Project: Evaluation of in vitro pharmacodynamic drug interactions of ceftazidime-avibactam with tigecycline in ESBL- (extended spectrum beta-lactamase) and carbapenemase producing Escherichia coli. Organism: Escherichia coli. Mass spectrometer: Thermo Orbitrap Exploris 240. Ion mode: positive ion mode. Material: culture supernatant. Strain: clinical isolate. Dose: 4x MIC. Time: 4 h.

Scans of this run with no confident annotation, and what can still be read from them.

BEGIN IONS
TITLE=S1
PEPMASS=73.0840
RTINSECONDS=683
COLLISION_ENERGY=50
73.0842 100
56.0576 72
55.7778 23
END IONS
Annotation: The ion is C4H10N+. The selected precursor is its M+1 isotope peak.

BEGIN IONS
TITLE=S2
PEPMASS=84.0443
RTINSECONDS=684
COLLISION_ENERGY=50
84.0444 81 C4H6NO+ precursor
65.8094 12
56.0494 100 C3H6N+ (loss of CO)
52.8422 15
END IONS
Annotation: The ion is C4H6NO+. This scan alone may not settle the call. (p = 0.98) The spectrum may be mixed.

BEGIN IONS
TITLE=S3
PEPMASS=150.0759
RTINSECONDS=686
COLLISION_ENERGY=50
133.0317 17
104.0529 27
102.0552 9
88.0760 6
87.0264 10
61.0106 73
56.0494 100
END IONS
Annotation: C5H12NO4+; most likely C5H11NO4 as [M+H]+. No structure assigned. Much of the strong signal is not assigned to this ion. The spectrum may be mixed.

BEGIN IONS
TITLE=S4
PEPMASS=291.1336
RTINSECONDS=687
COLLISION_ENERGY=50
228.4087 20
211.0923 13
98.0963 100 C6H12N+ (loss of C9H7NO4)
57.4125 12
END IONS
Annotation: C15H19N2O4+; most likely C15H18N2O4 as [M+H]+. No structure assigned. This scan alone may not settle the call. (p = 0.82) The spectrum may be mixed.

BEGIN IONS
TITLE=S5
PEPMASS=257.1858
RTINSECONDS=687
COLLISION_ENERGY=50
228.4287 30
156.2370 8
120.2408 8
98.0964 100 C6H12N+ (loss of C7H13NO3)
98.0602 34 C5H8NO+ (loss of C8H17NO2)
94.7678 8
70.0651 14 C4H8N+ (loss of C9H17NO3)
56.0981 8
54.5112 8
END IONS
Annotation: The ion is C13H25N2O3+. (p = 0.97) The spectrum may be mixed.

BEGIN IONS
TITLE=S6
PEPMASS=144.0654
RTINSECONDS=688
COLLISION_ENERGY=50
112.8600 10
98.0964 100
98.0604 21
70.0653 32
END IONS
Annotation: The ion is C6H10NO3+. Much of the strong signal is not assigned to this ion. The spectrum may be mixed.

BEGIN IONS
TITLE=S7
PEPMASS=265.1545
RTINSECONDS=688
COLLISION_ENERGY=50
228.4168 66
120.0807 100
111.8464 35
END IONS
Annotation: The ion is C14H21N2O3+. This scan alone may not settle the call. Much of the strong signal is not assigned to this ion.

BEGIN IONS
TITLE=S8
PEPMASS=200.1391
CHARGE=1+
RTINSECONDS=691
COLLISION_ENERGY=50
99.0553 100 C4H7N2O+ (loss of C5H11NO)
89.0233 54
84.0807 61 C5H10N+ (loss of C4H8N2O2)
65.9364 49
49.0033 52
END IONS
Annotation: Ion formula probably C9H18N3O2+. (p = 0.61)

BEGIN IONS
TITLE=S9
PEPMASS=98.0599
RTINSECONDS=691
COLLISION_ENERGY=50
98.0600 39 C5H8NO+ precursor
70.0650 100 C4H8N+ (loss of CO)
48.9087 26
END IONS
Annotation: The ion is C5H8NO+. This scan alone may not settle the call. (p = 0.96).
Ranked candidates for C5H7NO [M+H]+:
- 1-(2,3-dihydroazet-4-yl)ethanone, CC(=O)C1=NCC1 0.08
- 3-(methylamino)buta-1,2-dien-1-one, CNC(C)=C=C=O 0.04
- other 0.88

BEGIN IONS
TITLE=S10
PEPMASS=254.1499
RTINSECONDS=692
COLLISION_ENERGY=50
209.1285 100 C11H17N2O2+ (loss of CH3NO)
168.1495 49 C9H18N3+ (loss of C3H2O3)
154.0753 42
125.0709 54 C6H9N2O+ (loss of C6H11NO2)
112.0757 47 C6H10NO+ (loss of C6H10N2O2)
109.8819 47
72.0641 48
70.0651 69 C4H8N+ (loss of C8H12N2O3)
58.9698 45
52.0833 45
END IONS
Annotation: The ion is C12H20N3O3+. Class: Carboxylic acids and derivatives. This scan alone may not settle the call. (p = 0.90)

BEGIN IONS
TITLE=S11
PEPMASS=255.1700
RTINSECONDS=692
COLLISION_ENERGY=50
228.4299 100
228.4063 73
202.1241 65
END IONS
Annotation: Ion formula probably C13H23N2O3+. This scan alone may not settle the call. Much of the strong signal is not assigned to this ion.

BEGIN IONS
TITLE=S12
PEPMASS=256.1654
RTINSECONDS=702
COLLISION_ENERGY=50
227.9070 54
218.9597 55
211.1435 73 C11H19N2O2+ (loss of CH3NO)
157.9127 47
127.0864 53 C6H11N2O+ (loss of C6H11NO2)
112.0760 100 C6H10NO+ (loss of C6H12N2O2)
84.0810 97 C5H10N+ (loss of C7H12N2O3)
65.0572 51
END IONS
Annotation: Ion formula probably C12H22N3O3+. (p = 0.82)

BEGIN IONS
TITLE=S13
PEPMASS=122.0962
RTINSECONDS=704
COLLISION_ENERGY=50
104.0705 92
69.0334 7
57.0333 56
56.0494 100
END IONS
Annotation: The ion is C8H12N+. The spectrum may be mixed.

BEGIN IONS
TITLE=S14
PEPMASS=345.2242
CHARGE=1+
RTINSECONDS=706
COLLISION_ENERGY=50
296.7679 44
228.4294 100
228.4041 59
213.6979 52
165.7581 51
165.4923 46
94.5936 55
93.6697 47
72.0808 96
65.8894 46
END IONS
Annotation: The ion is C14H29N6O4+. This scan alone may not settle the call. Much of the strong signal is not assigned to this ion.

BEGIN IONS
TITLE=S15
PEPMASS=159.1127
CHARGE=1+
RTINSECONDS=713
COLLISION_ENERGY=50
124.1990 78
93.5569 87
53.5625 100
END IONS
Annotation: The ion is C7H15N2O2+. Another ion of the same compound would help confirm this. Much of the strong signal is not assigned to this ion.

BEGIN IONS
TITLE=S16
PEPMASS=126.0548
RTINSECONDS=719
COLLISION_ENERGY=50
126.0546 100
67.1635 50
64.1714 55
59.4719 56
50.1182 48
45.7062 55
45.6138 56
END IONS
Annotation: Ion formula probably C6H8NO2+. This scan alone may not settle the call. Much of the strong signal is not assigned to this ion. The spectrum may be mixed.

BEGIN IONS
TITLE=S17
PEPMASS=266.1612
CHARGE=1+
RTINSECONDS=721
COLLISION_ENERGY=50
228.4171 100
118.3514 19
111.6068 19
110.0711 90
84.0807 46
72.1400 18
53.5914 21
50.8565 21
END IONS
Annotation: The ion is C12H20N5O2+. This scan alone may not settle the call. Much of the strong signal is not assigned to this ion.

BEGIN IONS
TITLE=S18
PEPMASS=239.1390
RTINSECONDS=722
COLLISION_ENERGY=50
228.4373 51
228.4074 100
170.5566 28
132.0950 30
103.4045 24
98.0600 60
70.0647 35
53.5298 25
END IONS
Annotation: Ion formula probably C12H19N2O3+. Much of the strong signal is not assigned to this ion.

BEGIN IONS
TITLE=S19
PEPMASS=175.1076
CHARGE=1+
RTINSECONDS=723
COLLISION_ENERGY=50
112.0760 100 C6H10NO+ (loss of CH5NO2)
102.7739 36
84.0805 74 C5H10N+ (loss of C2H5NO3)
74.6514 36
70.0651 80 C4H8N+ (loss of C3H7NO3)
END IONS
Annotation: The ion is C7H15N2O3+. (p = 0.99).
Ranked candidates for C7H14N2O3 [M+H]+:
- N-epsilon-Formyl-L-lysine, NC(CCCCNC=O)C(=O)O 0.14
- other 0.86

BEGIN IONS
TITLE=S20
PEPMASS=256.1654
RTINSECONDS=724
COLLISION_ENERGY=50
211.1445 60 C11H19N2O2+ (loss of CH3NO)
201.0114 54
185.2235 48
179.8922 41
159.0890 40
143.0423 44
112.0759 77 C6H10NO+ (loss of C6H12N2O2)
84.0808 100 C5H10N+ (loss of C7H12N2O3)
72.0804 58 C4H10N+ (loss of C8H12N2O3)
END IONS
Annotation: The ion is C12H22N3O3+. Class: Carboxylic acids and derivatives. This scan alone may not settle the call. (p = 0.97)

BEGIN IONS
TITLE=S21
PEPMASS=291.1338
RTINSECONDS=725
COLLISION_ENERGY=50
267.7078 14
188.0209 13
168.0865 14
160.9835 14
98.0965 100 C6H12N+ (loss of C9H7NO4)
98.0606 22 C5H8NO+ (loss of C10H11NO3)
END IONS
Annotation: C15H19N2O4+; most likely C15H18N2O4 as [M+H]+. No structure assigned. This scan alone may not settle the call. (p = 0.82) The spectrum may be mixed.

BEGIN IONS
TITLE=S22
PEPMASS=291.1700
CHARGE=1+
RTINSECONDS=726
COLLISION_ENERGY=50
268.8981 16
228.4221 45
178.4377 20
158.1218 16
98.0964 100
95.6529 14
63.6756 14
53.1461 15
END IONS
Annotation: C16H23N2O3+; most likely C16H22N2O3 as [M+H]+. No structure assigned. Much of the strong signal is not assigned to this ion.

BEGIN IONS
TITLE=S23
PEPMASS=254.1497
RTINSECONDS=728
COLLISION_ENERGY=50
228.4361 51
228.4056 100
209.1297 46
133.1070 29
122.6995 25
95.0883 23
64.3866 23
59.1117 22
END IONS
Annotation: The ion is C12H20N3O3+. This scan alone may not settle the call. Much of the strong signal is not assigned to this ion.

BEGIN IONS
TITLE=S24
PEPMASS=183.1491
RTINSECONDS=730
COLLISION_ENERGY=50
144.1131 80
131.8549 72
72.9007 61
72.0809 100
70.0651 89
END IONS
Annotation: C10H19N2O+; most likely C10H18N2O as [M+H]+. No structure assigned. The spectrum may be mixed.

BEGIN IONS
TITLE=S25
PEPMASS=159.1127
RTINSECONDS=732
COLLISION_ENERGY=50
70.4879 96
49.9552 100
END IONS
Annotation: The ion is C7H15N2O2+. Another ion of the same compound would help confirm this. Much of the strong signal is not assigned to this ion.

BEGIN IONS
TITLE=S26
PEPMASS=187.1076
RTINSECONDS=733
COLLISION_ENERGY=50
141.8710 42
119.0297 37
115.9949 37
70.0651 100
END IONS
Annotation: C8H15N2O3+; most likely C8H14N2O3 as [M+H]+. No structure assigned. Much of the strong signal is not assigned to this ion.

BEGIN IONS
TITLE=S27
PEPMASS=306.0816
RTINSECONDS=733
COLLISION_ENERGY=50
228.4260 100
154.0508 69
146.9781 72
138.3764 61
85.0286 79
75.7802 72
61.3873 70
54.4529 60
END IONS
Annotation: Ion formula probably C11H16NO9+. This scan alone may not settle the call. Much of the strong signal is not assigned to this ion.

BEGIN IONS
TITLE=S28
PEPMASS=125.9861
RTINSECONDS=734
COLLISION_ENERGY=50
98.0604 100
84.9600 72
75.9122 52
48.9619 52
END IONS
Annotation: Likely inorganic or metal-containing ion. (p = 0.65) The spectrum may be mixed.

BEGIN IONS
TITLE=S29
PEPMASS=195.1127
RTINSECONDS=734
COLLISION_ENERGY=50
85.1187 31
70.0650 100 C4H8N+ (loss of C6H7NO2)
65.3708 29
50.2992 28
END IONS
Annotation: C10H15N2O2+; most likely C10H14N2O2 as [M+H]+. No structure assigned. This scan alone may not settle the call. (p = 0.71) The spectrum may be mixed.
Ranked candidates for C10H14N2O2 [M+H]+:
- O=C1C2CCCN2C(=O)C2CCCN12 0.27
- other 0.73

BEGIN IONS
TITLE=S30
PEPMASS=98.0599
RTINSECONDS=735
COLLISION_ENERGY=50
98.0597 30 C5H8NO+ precursor
73.2854 17
70.0651 100 C4H8N+ (loss of CO)
END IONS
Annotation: The ion is C5H8NO+. Another ion of the same compound would help confirm this. (p = 0.98)

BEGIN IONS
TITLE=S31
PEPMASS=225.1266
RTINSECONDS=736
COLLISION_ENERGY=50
225.1267 30 C8H21N2O3S+ precursor
197.1286 18
192.9229 15
168.0690 59 C5H14NO3S+ (loss of C3H7N)
111.0553 18 C5H7N2O+ (loss of C3H14O2S)
98.0603 16 C5H8NO+ (loss of C3H13NO2S)
86.0964 44 C5H12N+ (loss of C3H9NO3S)
84.0444 64 C4H6NO+ (loss of C4H15NO2S)
67.9722 16 C3S+•
58.0651 100 C3H8N+ (loss of C5H13NO3S)
END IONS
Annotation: The ion is C8H21N2O3S+. Class: Organic sulfonic acids and derivatives. This scan alone may not settle the call. (p = 0.98) The spectrum may be mixed.
Ranked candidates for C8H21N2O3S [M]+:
- 3-aminopropyl-dimethyl-(3-sulfopropyl)azanium, C[N+](C)(CCCN)CCCS(=O)(=O)O 0.30
- other 0.70

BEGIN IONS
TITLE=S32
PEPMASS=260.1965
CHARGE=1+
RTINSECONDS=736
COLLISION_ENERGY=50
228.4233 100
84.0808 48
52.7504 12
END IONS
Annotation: The ion is C12H26N3O3+. This scan alone may not settle the call. Much of the strong signal is not assigned to this ion.

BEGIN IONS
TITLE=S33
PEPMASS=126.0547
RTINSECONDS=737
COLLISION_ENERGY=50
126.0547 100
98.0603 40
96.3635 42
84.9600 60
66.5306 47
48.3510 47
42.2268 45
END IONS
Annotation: The ion is C6H8NO2+. This scan alone may not settle the call. Much of the strong signal is not assigned to this ion. The spectrum may be mixed.

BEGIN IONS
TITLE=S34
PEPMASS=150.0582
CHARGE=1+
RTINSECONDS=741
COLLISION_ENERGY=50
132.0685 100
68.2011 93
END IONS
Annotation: The ion is C5H12NO2S+. This scan alone may not settle the call. Much of the strong signal is not assigned to this ion.
